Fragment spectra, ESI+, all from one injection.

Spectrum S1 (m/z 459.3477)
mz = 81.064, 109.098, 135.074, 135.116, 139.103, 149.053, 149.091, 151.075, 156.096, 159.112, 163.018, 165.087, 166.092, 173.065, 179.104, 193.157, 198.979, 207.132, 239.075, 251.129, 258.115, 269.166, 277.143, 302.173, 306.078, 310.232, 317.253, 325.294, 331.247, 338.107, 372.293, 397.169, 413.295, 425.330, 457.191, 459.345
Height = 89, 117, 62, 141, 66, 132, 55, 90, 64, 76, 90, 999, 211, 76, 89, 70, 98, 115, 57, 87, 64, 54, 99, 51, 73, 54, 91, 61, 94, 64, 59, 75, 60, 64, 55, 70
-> Ion formula C29H47O4+; adduct and structure open. A better scan would help confirm this. Much of the strong signal is not assigned to this ion. Retention time: 8.4 min.

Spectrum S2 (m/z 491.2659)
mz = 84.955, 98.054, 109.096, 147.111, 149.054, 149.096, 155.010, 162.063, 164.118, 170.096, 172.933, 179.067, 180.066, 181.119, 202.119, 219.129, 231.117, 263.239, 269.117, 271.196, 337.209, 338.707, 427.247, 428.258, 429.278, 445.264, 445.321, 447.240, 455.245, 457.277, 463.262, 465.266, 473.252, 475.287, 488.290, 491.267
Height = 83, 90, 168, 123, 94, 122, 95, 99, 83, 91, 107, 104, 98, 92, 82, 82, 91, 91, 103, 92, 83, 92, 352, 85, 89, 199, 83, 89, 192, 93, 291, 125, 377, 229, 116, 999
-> Precursor loses H2O to 473.252, CH2O2 + H2O to 427.247. By mass alone: 147.111 C6H15N2O2+. No confident formula. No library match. Retention time: 6.5 min.

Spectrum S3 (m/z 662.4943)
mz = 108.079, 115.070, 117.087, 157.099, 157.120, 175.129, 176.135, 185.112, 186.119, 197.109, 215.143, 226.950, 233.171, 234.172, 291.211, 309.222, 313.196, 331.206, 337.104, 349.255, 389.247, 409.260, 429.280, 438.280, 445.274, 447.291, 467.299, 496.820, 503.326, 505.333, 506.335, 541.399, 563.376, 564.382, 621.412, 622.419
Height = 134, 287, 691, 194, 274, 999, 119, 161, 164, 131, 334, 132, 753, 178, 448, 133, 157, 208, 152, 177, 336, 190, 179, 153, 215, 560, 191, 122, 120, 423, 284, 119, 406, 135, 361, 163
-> By mass alone: 157.099 C12H13+, 108.079 C7H10N+. No confident formula. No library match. Retention time: 11.8 min.

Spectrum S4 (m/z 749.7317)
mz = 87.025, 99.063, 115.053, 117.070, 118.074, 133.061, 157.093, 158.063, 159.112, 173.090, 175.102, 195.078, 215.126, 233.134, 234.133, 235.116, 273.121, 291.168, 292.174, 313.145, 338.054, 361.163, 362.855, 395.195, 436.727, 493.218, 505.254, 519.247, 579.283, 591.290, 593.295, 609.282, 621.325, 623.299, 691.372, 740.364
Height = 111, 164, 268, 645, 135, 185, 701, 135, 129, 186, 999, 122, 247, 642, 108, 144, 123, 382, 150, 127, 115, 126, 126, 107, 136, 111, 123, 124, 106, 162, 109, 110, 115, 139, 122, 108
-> By mass alone: 173.090 C7H13N2O3+, 117.070 C9H9+, 115.053 C9H7+. No confident formula. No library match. Retention time: 10.7 min.

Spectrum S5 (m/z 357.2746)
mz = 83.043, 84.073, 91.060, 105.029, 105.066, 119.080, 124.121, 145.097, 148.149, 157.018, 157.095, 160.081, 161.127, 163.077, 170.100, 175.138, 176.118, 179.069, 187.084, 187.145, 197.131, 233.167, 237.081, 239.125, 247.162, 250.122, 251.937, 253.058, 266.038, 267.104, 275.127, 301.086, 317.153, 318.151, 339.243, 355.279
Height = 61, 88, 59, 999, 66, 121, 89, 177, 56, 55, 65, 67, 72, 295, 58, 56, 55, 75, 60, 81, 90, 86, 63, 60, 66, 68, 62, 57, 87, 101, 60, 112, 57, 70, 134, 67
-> Ranked ion formulas (unconfirmed): C19H37N2O4+ (score 0.17, explains 39%). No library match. Retention time: 6.2 min.

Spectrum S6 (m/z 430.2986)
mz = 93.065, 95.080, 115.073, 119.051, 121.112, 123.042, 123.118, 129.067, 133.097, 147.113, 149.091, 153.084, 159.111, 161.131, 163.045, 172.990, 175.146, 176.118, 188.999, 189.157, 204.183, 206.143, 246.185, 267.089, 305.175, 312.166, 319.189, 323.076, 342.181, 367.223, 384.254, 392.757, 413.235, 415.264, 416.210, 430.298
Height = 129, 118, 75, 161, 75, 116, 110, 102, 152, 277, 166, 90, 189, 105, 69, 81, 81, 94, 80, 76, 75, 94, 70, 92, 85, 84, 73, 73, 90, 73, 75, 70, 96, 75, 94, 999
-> Precursor loses C2H6O to 384.254. By mass alone: 161.131 C12H17+. No confident formula. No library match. Retention time: 7.3 min.

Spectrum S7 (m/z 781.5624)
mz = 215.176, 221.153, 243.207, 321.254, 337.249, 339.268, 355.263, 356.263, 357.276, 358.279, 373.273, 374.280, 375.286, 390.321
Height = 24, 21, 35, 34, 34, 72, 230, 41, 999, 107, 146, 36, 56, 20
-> No confident formula. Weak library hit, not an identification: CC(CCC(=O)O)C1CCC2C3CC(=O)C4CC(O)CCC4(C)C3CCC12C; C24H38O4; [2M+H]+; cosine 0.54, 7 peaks. Retention time: 6.3 min.

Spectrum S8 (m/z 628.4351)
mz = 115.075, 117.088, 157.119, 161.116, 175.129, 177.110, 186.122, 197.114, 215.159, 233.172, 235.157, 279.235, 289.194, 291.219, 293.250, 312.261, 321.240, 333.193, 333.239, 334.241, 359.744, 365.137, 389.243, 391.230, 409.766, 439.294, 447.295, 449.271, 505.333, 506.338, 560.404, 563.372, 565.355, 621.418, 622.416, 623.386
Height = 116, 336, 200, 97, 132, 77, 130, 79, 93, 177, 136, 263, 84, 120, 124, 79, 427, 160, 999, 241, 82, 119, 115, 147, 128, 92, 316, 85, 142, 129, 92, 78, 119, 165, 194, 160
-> By mass alone: 115.075 C6H11O2+. No confident formula. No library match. Retention time: 9.8 min.

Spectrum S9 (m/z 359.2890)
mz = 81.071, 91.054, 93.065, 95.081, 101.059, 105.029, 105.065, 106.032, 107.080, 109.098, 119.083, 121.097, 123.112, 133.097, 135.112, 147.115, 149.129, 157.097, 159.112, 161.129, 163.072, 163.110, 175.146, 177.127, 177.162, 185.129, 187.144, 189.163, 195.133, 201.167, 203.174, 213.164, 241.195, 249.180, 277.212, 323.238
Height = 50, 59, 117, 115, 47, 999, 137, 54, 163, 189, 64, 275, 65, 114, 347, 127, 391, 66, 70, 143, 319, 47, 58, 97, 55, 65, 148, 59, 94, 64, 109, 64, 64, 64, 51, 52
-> By mass alone: 147.115 C11H15+, 107.080 C3H11N2O2+, 91.054 C7H7+. No confident formula. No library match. Retention time: 7.3 min.

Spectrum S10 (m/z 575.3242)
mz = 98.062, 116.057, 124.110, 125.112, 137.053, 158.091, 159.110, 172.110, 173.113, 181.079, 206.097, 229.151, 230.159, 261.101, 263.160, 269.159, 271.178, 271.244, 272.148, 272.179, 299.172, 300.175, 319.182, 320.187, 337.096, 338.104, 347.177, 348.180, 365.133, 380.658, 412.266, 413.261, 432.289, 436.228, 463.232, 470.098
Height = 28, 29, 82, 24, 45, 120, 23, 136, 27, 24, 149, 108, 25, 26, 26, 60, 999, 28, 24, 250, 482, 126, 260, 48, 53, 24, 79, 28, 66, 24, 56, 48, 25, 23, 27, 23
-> By mass alone: 172.110 C12H14N+, 124.110 C8H14N+. No confident formula. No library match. Retention time: 6.0 min.

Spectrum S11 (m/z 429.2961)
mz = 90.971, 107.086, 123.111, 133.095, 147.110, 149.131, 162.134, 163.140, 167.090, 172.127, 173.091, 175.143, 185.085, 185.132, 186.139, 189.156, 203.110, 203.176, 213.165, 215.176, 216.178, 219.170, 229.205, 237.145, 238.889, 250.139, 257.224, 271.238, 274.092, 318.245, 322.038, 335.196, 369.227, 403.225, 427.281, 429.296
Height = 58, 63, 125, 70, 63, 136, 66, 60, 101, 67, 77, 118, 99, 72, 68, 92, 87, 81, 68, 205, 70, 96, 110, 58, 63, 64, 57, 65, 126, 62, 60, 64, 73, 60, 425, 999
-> By mass alone: 149.131 C11H17+, 147.110 C6H15N2O2+, 133.095 C5H13N2O2+. No confident formula. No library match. Retention time: 7.4 min.

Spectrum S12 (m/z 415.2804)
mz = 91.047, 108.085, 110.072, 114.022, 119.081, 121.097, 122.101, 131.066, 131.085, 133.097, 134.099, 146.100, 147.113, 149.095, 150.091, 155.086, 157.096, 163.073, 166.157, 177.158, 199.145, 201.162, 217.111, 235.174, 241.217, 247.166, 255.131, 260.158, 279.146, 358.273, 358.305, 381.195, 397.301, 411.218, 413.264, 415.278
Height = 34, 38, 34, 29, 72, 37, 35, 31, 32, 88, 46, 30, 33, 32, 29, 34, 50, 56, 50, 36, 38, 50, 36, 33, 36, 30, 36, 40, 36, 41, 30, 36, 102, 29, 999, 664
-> Best ion formula, uncertain: C24H40NaO4+. Retention time: 6.3 min.

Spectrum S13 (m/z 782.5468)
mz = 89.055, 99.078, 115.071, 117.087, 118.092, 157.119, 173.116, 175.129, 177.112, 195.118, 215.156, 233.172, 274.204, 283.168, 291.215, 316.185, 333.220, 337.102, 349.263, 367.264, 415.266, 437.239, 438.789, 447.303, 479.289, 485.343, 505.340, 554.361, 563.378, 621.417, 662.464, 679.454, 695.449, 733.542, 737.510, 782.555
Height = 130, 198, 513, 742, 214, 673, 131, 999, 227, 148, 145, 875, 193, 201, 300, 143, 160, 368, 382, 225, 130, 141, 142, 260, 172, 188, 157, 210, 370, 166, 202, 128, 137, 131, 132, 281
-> By mass alone: 173.116 C9H17O3+. No confident formula. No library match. Retention time: 9.8 min.

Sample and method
Species: Mus musculus
Mass spectrometer: maXis
This injection: strain: C57BL/6NHsd; material: feces
Project: Letrozole Treated Mice Fecal Metabolome
